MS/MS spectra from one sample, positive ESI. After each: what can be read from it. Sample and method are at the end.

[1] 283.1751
89.0587 100 C4H9O2+
91.0774 7
121.0623 6
121.0993 7
133.0862 55 C6H13O3+
149.1069 7
177.1130 23
199.0880 7
217.0400 10
223.9105 7
239.1474 10 C10H23O6+
253.0637 7
255.0408 7
265.1431 8
Assignment: [M+H]+ of C12H26O7; best candidate, uncertain: Hexaethylene glycol, OCCOCCOCCOCCOCCOCCO. Confidence 0.58. RT = 1.5 min.
Chance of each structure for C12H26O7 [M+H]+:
Hexaethylene glycol, OCCOCCOCCOCCOCCOCCO 58%
none of these 42%

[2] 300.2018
89.0584 21 C4H9O2+
107.0699 5 C4H11O3+
133.0854 11 C6H13O3+
137.0656 5
177.1132 14
223.0341 4
235.0073 4
283.1747 100 C12H27O7+
284.1778 22
Assignment: [M+NH4]+ of C12H26O7; best candidate, uncertain: Hexaethylene glycol, OCCOCCOCCOCCOCCOCCO. Confidence 0.58. RT = 1.4 min.
Chance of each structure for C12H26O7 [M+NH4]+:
Hexaethylene glycol, OCCOCCOCCOCCOCCOCCO 58%
none of these 42%

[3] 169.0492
109.0268 15
109.0681 4
111.0053 7
111.0433 4 C6H7O2+
123.0848 6
126.0322 26
141.0538 65 C7H9O3+
142.0542 6
154.0247 4
155.9769 3
169.0499 100 C8H9O4+ precursor
Assignment: [M+H]+ of C8H8O4; best candidate, uncertain: 2,6-Dimethoxyquinone, COC1=CC(=O)C=C(OC)C1=O. Likely class: Organooxygen compounds. A better scan would help confirm this. Confidence 0.68. RT = 1.6 min.
Chance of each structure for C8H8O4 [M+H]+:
2,6-Dimethoxyquinone, COC1=CC(=O)C=C(OC)C1=O 68%
2,5-Dimethoxy-1,4-benzoquinone, COC1=CC(=O)C(OC)=CC1=O 7%
3,5-dimethoxycyclohexa-3,5-diene-1,2-dione, COC1=CC(=O)C(=O)C(OC)=C1 3%
4,5-dimethoxycyclohexa-3,5-diene-1,2-dione, COC1=CC(=O)C(=O)C=C1OC 3%
none of these 19%

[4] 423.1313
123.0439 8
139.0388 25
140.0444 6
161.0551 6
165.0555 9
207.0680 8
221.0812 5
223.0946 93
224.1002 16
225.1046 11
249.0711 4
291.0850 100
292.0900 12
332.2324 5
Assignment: By mass alone: 139.0388 C7H7O3+, 123.0439 C7H7O2+. RT = 1.5 min

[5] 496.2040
153.0529 17
154.0654 10 C11H8N+
170.0539 25
185.0810 100 C9H13O4+
186.0844 27
209.0822 33 C14H11NO+•
227.0873 11
251.1252 10
281.1010 24
297.1275 10
300.1144 10
311.1145 15
347.1324 12 C15H23O9+
395.1836 10
Assignment: The ion is C20H34NO13+. A better scan would help confirm this. Confidence 0.96. RT = 1.9 min

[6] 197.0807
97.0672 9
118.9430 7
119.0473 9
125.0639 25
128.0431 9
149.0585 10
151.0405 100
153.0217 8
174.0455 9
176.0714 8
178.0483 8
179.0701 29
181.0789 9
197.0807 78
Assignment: Likely formula C10H12O4 ([M+H]+, ion C10H13O4+). RT = 1.8 min

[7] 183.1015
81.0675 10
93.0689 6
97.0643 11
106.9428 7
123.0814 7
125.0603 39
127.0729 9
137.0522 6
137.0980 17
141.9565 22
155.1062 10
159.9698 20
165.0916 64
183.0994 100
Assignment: The ion is C10H15O3+. RT = 1.3 min

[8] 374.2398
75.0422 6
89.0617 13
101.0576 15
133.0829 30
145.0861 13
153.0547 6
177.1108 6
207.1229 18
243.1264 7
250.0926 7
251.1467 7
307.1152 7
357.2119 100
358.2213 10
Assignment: Tentative composition C15H36NO9+. A better scan would help confirm this. RT = 1.8 min

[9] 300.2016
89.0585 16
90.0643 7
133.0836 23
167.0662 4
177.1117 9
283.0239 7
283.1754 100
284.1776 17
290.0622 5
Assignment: Tentative composition C12H30NO7+. RT = 1.4 min

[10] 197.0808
95.0736 6
123.0779 9
126.0424 6
134.0825 5
135.0837 5
149.0593 7 C9H9O2+
151.0388 100 C8H7O3+
152.0434 11
154.0537 9
179.0328 5
179.0712 22
179.1128 7
181.0836 20
197.0805 86 C10H13O4+ precursor
Assignment: Likely formula C10H12O4 ([M+H]+, ion C10H13O4+). Confidence 0.84. RT = 1.8 min.
Chance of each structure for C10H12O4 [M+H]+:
5-(1-hydroxypropan-2-yl)-1,3-benzodioxol-4-ol, CC(CO)c1ccc2c(c1O)OCO2 10%
4-(2-hydroxypropyl)-1,3-benzodioxol-5-ol, CC(O)Cc1c(O)ccc2c1OCO2 4%
7-(2-hydroxypropyl)-1,3-benzodioxol-5-ol, CC(O)Cc1cc(O)cc2c1OCO2 3%
none of these 83%

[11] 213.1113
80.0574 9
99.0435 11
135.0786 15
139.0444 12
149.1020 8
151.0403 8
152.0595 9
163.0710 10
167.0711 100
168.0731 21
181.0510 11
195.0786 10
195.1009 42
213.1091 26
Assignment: Tentative composition C11H17O4+. A better scan would help confirm this. RT = 2.0 min

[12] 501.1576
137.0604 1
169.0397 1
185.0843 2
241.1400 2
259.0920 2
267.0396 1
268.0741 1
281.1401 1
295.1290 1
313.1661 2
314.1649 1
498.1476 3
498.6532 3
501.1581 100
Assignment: Tentative composition C20H30NaO13+. A better scan would help confirm this. RT = 1.9 min

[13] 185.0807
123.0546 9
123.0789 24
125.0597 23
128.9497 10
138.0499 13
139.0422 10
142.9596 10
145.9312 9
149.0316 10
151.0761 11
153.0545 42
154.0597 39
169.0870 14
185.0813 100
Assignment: [M+H]+ of C9H12O4; a weak lead is 3,4,5-Trimethoxyphenol, COc1cc(O)cc(OC)c1OC or something close to it. RT = 1.8 min

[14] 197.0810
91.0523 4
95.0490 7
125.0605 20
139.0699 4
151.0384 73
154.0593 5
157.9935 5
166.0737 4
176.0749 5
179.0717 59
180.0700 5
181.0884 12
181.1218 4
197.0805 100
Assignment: The ion is C10H13O4+. A better scan would help confirm this. RT = 1.8 min

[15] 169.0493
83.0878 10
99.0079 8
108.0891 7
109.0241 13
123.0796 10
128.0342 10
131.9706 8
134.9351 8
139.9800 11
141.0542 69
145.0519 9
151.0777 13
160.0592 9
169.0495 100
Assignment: Tentative composition C8H9O4+. RT = 1.3 min

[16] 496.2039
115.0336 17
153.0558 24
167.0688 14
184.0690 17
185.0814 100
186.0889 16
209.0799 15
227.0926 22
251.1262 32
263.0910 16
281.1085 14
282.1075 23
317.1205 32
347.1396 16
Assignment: The ion is C20H34NO13+. A better scan would help confirm this. RT = 1.9 min

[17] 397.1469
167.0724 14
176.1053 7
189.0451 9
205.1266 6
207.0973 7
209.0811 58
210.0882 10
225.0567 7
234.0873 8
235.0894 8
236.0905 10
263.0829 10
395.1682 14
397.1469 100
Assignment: Tentative composition C17H26NaO9+. A better scan would help confirm this. RT = 1.9 min

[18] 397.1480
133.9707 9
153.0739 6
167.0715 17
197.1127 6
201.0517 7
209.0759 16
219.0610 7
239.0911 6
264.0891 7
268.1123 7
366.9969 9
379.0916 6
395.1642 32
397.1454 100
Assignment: Tentative composition C17H26NaO9+. A better scan would help confirm this. RT = 1.9 min

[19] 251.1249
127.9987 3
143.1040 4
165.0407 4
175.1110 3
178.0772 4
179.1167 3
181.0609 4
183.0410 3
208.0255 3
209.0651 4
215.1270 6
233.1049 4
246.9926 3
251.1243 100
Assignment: Tentative composition C12H20NaO4+. A better scan would help confirm this. RT = 1.8 min

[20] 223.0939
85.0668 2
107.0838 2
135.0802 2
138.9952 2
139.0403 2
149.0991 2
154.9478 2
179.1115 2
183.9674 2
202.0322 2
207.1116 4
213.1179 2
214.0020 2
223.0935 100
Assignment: Tentative composition C10H16NaO4+. A better scan would help confirm this. RT = 1.2 min

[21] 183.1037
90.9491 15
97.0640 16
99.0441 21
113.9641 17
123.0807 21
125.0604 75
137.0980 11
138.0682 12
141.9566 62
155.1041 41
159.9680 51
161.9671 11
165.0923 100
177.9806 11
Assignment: Precursor loses H2O to 165.0923, CH2O2 to 137.0980. RT = 1.3 min

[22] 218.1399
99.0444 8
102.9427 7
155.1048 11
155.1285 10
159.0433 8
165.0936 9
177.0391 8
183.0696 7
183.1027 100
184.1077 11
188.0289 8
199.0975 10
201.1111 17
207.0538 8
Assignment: Precursor loses H2O + NH3 to 183.1027. RT = 1.3 min

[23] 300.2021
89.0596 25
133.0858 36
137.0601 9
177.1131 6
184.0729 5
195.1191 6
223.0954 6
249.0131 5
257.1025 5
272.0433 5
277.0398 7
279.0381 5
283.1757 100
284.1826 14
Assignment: Tentative composition C12H30NO7+. A better scan would help confirm this. RT = 1.4 min

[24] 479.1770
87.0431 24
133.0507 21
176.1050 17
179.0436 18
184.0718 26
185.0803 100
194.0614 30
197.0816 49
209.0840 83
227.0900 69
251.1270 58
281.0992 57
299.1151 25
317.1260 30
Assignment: Likely formula C20H30O13 ([M+H]+, ion C20H31O13+). RT = 1.9 min

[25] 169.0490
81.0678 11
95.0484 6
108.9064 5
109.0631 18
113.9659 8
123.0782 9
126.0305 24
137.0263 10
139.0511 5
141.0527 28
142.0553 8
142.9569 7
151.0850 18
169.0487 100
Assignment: The ion is C8H9O4+. A better scan would help confirm this. RT = 1.4 min

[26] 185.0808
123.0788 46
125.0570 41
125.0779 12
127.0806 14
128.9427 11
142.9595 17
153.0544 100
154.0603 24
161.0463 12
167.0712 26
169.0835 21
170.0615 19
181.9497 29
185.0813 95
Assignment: The ion is C9H13O4+. RT = 1.8 min

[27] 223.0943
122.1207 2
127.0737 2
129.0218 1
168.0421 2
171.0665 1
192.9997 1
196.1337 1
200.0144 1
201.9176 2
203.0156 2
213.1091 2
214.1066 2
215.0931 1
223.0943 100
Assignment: Tentative composition C10H16NaO4+. A better scan would help confirm this. RT = 1.3 min

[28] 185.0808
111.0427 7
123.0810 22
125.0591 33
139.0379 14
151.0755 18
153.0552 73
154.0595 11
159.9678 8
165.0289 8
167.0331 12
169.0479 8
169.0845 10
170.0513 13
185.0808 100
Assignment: The ion is C9H13O4+. A better scan would help confirm this. RT = 1.9 min

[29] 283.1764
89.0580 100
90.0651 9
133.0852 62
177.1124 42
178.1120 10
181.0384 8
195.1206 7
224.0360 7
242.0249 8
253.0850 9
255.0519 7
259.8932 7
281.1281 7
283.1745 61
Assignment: Tentative composition C13H23N4O3+. The call may need more than this one scan. Confidence 0.59. RT = 1.6 min
